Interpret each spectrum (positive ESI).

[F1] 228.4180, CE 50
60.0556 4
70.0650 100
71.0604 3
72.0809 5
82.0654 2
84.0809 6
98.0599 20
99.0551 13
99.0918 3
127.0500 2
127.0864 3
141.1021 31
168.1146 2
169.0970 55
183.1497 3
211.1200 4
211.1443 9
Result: No confident match or formula. The spectrum may be mixed. RT = 415 s

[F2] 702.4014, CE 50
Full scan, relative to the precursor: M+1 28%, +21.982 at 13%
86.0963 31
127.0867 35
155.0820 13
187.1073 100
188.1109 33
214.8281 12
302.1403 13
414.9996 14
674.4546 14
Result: Small ions: 127.0867 C6H11N2O+, 86.0963 C5H12N+. RT = 415 s

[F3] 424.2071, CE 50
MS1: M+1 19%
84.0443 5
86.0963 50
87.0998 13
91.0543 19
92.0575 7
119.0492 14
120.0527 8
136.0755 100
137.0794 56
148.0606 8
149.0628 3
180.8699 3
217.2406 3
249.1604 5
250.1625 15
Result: [M+H]+ of C20H29N3O7; a weak lead is Tyr-Glu-Leu, CC(C)CC(NC(=O)C(CCC(=O)O)NC(=O)C(N)Cc1ccc(O)cc1)C(=O)O or something close to it. RT = 415 s.
Candidates for C20H29N3O7 [M+H]+, with the chance of each: Tyr-Glu-Leu, CC(C)CC(NC(=O)C(CCC(=O)O)NC(=O)C(N)Cc1ccc(O)cc1)C(=O)O: 0.06; Tyr-Glu-Ile, CCC(C)C(NC(=O)C(CCC(=O)O)NC(=O)C(N)Cc1ccc(O)cc1)C(=O)O: 0.04; something else: 0.90
Peak assignments: 84.0443 = C4H6NO+; 86.0963 = C5H12N+; 91.0543 = C7H7+; 119.0492 = C8H7O+; 136.0755 = C8H10NO+; 148.0606 = C5H10NO4+; 249.1604 = C14H21N2O2+

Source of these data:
Species: Escherichia coli
Mass spectrometer: Thermo Orbitrap Exploris 240
This injection: treatment: untreated growth control; material: culture supernatant; strain: clinical isolate; time: 4 h
Study: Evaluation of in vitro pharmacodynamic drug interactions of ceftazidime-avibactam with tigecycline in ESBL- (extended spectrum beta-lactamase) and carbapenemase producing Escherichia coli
